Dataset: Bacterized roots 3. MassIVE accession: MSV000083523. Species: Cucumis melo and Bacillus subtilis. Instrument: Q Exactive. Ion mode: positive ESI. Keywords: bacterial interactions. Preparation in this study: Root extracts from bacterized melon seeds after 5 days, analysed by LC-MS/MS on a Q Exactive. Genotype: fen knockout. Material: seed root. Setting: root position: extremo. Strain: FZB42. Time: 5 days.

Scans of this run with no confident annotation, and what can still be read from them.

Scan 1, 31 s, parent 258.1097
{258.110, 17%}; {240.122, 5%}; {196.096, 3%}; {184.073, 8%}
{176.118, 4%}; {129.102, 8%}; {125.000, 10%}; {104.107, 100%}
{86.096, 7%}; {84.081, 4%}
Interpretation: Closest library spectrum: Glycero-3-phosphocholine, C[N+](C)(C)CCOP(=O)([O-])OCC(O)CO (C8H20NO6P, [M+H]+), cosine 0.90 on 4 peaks; too weak to name it. Ranked ion formulas (unconfirmed): C8H21NO6P+ 0.52; C10H21KNO4+ 0.16. If C8H21NO6P+: assigned ions: 184.073 C5H15NO4P+, 125.000 C2H6O4P+, 104.107 C5H14NO+, 86.096 C5H12N+.

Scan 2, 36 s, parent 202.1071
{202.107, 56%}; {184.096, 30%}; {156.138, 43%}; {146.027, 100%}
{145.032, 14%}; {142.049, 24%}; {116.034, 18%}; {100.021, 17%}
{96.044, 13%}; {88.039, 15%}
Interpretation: C9H16NO4+; most likely C9H15NO4 as [M+H]+. No structure assigned.

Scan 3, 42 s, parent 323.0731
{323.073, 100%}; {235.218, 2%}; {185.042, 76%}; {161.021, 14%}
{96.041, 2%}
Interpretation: C13H16NaO8+; most likely C13H16O8 as [M+Na]+. No structure assigned.
Candidates for C13H16O8 [M+Na]+, with the chance of each: Benzoic acid + 1O, O-Hex, O=C(O)c1ccccc1OC1OC(CO)C(O)C(O)C1O (0.35); 1-(4-Hydroxybenzoyl)glucose, O=C(OC1OC(CO)C(O)C(O)C1O)c1ccc(O)cc1 (0.12); O=C(O)c1cccc(OC2OC(CO)C(O)C(O)C2O)c1 (0.08); glucosyl salicylate, O=C(OC1OC(CO)C(O)C(O)C1O)c1ccccc1O (0.07); something else (0.38)
Peak formulas, by exact mass: 161.021 C7H6NaO3+; 185.042 C6H10NaO5+; 323.073 C13H16NaO8+ (precursor)
